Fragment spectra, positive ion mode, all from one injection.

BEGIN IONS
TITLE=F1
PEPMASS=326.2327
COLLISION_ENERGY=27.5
326.232 100 precursor
98.985 31
308.221 22 C18H30NO3+ (H2O lost)
220.170 16 C14H22NO+
162.128 13 C11H16N+
294.206 6 C17H28NO3+ (CH4O lost)
111.081 5 C7H11O+
250.180 5 C15H24NO2+ (C3H8O2 lost)
308.185 5
234.149 5
124.112 4 C8H14N+
174.992 4
248.164 4 C15H22NO2+ (C3H10O2 lost)
268.190 4 C15H26NO3+ (C3H6O lost)
160.112 3 C11H14N+
136.112 3 C9H14N+
148.112 3 C10H14N+
134.097 3 C9H12N+
67.055 3 C5H7+
94.066 2 C6H8N+
188.144 2
69.034 2 C4H5O+
110.097 2 C7H12N+
206.153 2 C13H20NO+
59.050 2 C3H7O+
96.081 2 C6H10N+
125.060 2 C7H9O2+
150.091 2 C9H12NO+
79.055 2 C6H7+
122.097 2 C8H12N+
236.164 2 C14H22NO2+ (C4H10O2 lost)
81.071 2 C6H9+
55.019 1 C3H3O+
57.034 1 C3H5O+
93.070 1 C7H9+
97.065 1 C6H9O+
END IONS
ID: Likely formula C18H31NO4 ([M+H]+, ion C18H32NO4+).

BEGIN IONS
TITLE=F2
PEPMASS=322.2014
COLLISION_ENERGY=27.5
322.201 100 precursor
248.165 41 C15H22NO2+ (C3H6O2 lost)
136.112 6 C9H14N+
162.128 5 C11H16N+
249.169 2
111.081 2 C7H11O+
148.112 1
174.128 1
276.160 1
69.034 1
222.149 1
304.190 1
234.148 1
149.120 1
160.112 1
216.139 1
122.097 1
230.155 1
END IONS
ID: Tentatively Croomine, CC1CC(C2CCC3N2CCCCC32CC(C)C(=O)O2)OC1=O or a related isomer (C18H27NO4, [M+H]+).
Chance of each structure for C18H27NO4 [M+H]+: Croomine, CC1CC(C2CCC3N2CCCCC32CC(C)C(=O)O2)OC1=O, p=0.33; something else, p=0.67

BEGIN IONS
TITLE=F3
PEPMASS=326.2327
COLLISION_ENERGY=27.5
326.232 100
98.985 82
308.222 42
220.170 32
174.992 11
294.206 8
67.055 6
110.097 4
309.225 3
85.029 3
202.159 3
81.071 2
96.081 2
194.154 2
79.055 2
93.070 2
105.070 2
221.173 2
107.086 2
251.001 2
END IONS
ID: Likely formula C18H31NO4 ([M+H]+, ion C18H32NO4+).

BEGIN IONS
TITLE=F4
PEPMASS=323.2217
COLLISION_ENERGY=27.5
81.071 100 C6H9+
67.055 89 C5H7+
291.195 78 C18H27O3+ (CH4O lost)
151.112 77 C10H15O+
133.101 64 C10H13+
93.070 63 C7H9+
91.055 62 C7H7+
105.070 57 C8H9+
109.102 56 C8H13+
107.086 53 C8H11+
79.055 52 C6H7+
95.086 46 C7H11+
83.050 45 C5H7O+
55.055 43 C4H7+
273.184 35 C18H25O2+ (CH6O2 lost)
249.168 29
183.138 25 C11H19O2+
69.071 25 C5H9+
263.202 21 C17H27O2+ (C2H4O2 lost)
95.050 20 C6H7O+
119.086 19 C9H11+
109.065 18 C7H9O+
121.101 18 C9H13+
133.065 17 C9H9O+
131.086 17 C10H11+
245.191 16 C17H25O+ (C2H6O3 lost)
179.107 15 C11H15O2+
305.212 14 C19H29O3+ (H2O lost)
121.065 14 C8H9O+
83.086 14 C6H11+
111.081 14 C7H11O+
55.019 12 C3H3O+
107.050 12 C7H7O+
117.070 12 C9H9+
123.081 12 C8H11O+
161.097 12 C11H13O+
END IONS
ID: A weak lead: FA 18:4;O2 methyl ester, C19H30O4, [M+H]+.

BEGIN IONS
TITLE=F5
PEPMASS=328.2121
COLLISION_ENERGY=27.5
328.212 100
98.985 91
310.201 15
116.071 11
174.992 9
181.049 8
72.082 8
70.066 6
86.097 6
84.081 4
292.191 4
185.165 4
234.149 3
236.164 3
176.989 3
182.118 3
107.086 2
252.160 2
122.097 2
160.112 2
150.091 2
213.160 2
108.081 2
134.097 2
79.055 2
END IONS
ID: Losses from the precursor: H2O to 310.201. Fragments with one fitting formula: 116.071 C5H10NO2+, 86.097 C5H12N+. Formula: undetermined. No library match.

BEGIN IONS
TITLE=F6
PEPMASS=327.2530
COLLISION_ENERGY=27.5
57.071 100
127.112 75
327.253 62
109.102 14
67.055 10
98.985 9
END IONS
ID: Fragments with one fitting formula: 127.112 C8H15O+, 109.102 C8H13+. Formula: undetermined. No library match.

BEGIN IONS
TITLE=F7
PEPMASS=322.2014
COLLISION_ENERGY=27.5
322.201 100 precursor
248.165 18 C15H22NO2+ (C3H6O2 lost)
136.112 4 C9H14N+
304.190 2 C18H26NO3+ (H2O lost)
230.154 2 C15H20NO+ (C3H8O3 lost)
55.019 1 C3H3O+
69.034 1 C4H5O+
150.091 1 C9H12NO+
216.138 1 C14H18NO+
110.097 1 C7H12N+
122.097 1 C8H12N+
174.128 1 C12H16N+
176.107 1 C11H14NO+
210.149 1 C12H20NO2+
276.196 1 C17H26NO2+ (CH2O2 lost)
249.167 1
162.128 1 C11H16N+
204.139 1 C13H18NO+
230.211 1
234.148 1 C14H20NO2+ (C4H8O2 lost)
55.055 1 C4H7+
125.060 1 C7H9O2+
258.185 1 C17H24NO+ (CH2O2 + H2O lost)
70.066 1
93.070 1
98.976 1
105.070 1
148.112 1
202.159 1
222.149 1
81.070 1
132.102 1
134.096 1
162.092 1
182.118 1
186.185 1
END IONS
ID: Tentatively Croomine, CC1CC(C2CCC3N2CCCCC32CC(C)C(=O)O2)OC1=O or a related isomer (C18H27NO4, [M+H]+).
Chance of each structure for C18H27NO4 [M+H]+: Croomine, CC1CC(C2CCC3N2CCCCC32CC(C)C(=O)O2)OC1=O, p=0.31; something else, p=0.69

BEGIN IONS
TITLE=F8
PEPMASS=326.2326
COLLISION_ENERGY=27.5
326.232 100 precursor
98.985 38
308.222 21 C18H30NO3+ (H2O lost)
220.170 14 C14H22NO+
162.128 11 C11H16N+
111.081 8 C7H11O+
308.185 7
294.207 6 C17H28NO3+ (CH4O lost)
234.149 6
174.992 6
250.180 5 C15H24NO2+ (C3H8O2 lost)
124.112 5 C8H14N+
268.191 4 C15H26NO3+ (C3H6O lost)
148.112 4 C10H14N+
160.112 4 C11H14N+
134.096 3 C9H12N+
67.055 3 C5H7+
248.165 3 C15H22NO2+ (C3H10O2 lost)
110.097 3 C7H12N+
57.034 2 C3H5O+
136.112 2 C9H14N+
94.066 2 C6H8N+
93.070 2 C7H9+
125.060 2 C7H9O2+
150.091 2 C9H12NO+
69.034 2 C4H5O+
55.019 2 C3H3O+
79.055 2 C6H7+
188.143 2
236.164 2 C14H22NO2+ (C4H10O2 lost)
70.066 2 C4H8N+
120.081 2 C8H10N+
202.159 2
206.154 2 C13H20NO+
276.195 2 C17H26NO2+ (CH6O2 lost)
96.081 1
END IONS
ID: Likely formula C18H31NO4 ([M+H]+, ion C18H32NO4+).

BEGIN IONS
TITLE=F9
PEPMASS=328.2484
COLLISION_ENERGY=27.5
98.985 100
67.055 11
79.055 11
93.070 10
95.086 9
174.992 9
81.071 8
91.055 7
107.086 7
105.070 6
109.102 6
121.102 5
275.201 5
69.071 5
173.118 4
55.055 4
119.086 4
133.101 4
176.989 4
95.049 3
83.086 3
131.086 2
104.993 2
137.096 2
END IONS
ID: Likely formula C18H30O4 ([M+NH4]+, ion C18H34NO4+). Much of the strong signal is not assigned to this ion.

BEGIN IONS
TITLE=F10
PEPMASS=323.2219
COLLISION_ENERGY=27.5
133.101 100 C10H13+
81.071 95 C6H9+
151.112 89 C10H15O+
67.055 79 C5H7+
93.070 64 C7H9+
109.102 60 C8H13+
91.055 58 C7H7+
105.070 57 C8H9+
79.055 52 C6H7+
291.195 52 C18H27O3+ (CH4O lost)
107.086 50 C8H11+
83.050 50 C5H7O+
55.055 42 C4H7+
95.086 41 C7H11+
273.185 37 C18H25O2+ (CH6O2 lost)
183.138 29 C11H19O2+
323.221 28 precursor
69.071 24 C5H9+
305.212 23 C19H29O3+ (H2O lost)
83.086 23 C6H11+
119.086 22 C9H11+
69.094 21
131.086 20 C10H11+
109.065 17 C7H9O+
123.117 17 C9H15+
121.102 16 C9H13+
133.065 16 C9H9O+
135.080 16 C9H11O+
95.050 15 C6H7O+
263.200 15 C17H27O2+ (C2H4O2 lost)
111.081 15 C7H11O+
179.107 15 C11H15O2+
55.019 14 C3H3O+
121.065 14 C8H9O+
161.096 13 C11H13O+
245.190 13 C17H25O+ (C2H6O3 lost)
END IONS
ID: A weak lead: FA 18:4;O2 methyl ester, C19H30O4, [M+H]+.

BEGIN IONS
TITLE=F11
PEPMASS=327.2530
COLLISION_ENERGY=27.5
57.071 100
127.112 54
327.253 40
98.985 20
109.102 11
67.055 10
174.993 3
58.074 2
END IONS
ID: Fragments with one fitting formula: 127.112 C8H15O+, 109.102 C8H13+. Formula: undetermined. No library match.

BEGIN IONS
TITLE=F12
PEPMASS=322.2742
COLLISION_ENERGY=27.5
62.061 100 C2H8NO+
81.071 19 C6H9+
67.055 17 C5H7+
95.086 13 C7H11+
248.165 13
93.070 12 C7H9+
322.273 11 precursor
79.055 11 C6H7+
107.086 7 C8H11+
55.055 7 C4H7+
291.195 7
109.102 6 C8H13+
121.101 6 C9H13+
91.055 6 C7H7+
69.071 6 C5H9+
105.070 4 C8H9+
135.117 4
261.222 4
304.264 3
83.086 3
131.086 3
149.132 3
119.086 2
123.117 2
243.211 2
305.248 2
97.102 2
END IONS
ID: A weak lead: NAE 18:3, C20H35NO2, [M+H]+.

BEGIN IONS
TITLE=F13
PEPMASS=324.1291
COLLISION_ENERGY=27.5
145.050 100 C6H9O4+
127.039 80 C6H7O3+
99.045 21 C5H7O2+
208.133 21
250.144 17
85.029 13 C4H5O2+
111.081 10 C7H11O+
69.034 8 C4H5O+
306.170 7
127.076 7 C7H11O2+
97.029 4
71.050 4
55.019 3
70.066 3
150.091 3
278.176 3
55.055 2
168.102 2
96.081 2
136.112 2
180.138 2
146.053 2
122.097 2
134.096 2
END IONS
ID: Likely formula C12H18O9 ([M+NH4]+, ion C12H22NO9+).
Chance of each structure for C12H18O9 [M+NH4]+: CC1(O)C(=O)C(OC2OC(CO)C(O)C(O)C2O)=CC1O, p=0.05; O=C(O)C1=COC(OC2OC(CO)C(O)C(O)C2O)CC1, p=0.04; CC1OC(CO)=C(OC2OC(CO)C(O)C(O)C2O)C1=O, p=0.04; something else, p=0.87

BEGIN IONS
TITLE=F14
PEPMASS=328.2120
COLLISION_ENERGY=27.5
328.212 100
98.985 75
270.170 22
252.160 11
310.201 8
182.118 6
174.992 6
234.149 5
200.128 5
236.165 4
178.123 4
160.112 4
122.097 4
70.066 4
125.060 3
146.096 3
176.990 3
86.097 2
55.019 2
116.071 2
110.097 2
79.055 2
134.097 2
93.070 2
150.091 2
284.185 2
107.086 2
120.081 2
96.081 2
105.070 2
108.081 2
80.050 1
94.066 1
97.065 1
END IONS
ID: Tentative composition C17H30NO5+. This spectrum alone may not be enough to confirm it.

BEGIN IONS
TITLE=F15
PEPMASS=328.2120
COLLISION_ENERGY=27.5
328.212 100 precursor
98.985 25
310.201 12 C17H28NO4+ (H2O lost)
236.165 5 C14H22NO2+ (C3H8O3 lost)
116.071 4
234.148 4 C14H20NO2+ (C3H10O3 lost)
292.191 4 C17H26NO3+ (2 H2O lost)
72.082 4
86.097 3
182.118 3 C10H16NO2+
122.097 3
70.066 2
160.112 2 C11H14N+
252.158 2
108.081 2
134.097 2
79.055 2 C6H7+
107.086 2 C8H11+
146.096 2
174.993 2
150.092 2 C9H12NO+
178.122 2 C11H16NO+
162.128 2 C11H16N+
185.165 1
132.081 1
55.019 1 C3H3O+
91.055 1 C7H7+
136.112 1
213.160 1
105.071 1 C8H9+
125.060 1 C7H9O2+
81.070 1 C6H9+
93.070 1 C7H9+
148.112 1
55.055 1
110.097 1
END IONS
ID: Tentative composition C17H30NO5+. This spectrum alone may not be enough to confirm it.

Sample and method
Source given for the study: Stemona japonica
MS platform: Q Exactive
Study: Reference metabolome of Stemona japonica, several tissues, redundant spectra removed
